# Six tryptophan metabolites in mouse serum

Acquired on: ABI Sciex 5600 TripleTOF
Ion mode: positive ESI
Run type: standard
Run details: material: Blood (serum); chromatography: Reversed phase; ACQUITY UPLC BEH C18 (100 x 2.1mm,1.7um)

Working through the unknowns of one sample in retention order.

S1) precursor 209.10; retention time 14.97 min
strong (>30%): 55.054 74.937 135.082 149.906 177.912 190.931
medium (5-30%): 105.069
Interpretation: Likely inorganic or metal-containing ion. A better scan would help confirm this.

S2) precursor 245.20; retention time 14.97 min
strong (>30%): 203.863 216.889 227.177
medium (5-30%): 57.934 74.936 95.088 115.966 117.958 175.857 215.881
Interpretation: Likely inorganic or metal-containing ion.

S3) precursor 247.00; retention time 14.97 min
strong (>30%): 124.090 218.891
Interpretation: Likely inorganic or metal-containing ion. A better scan would help confirm this.
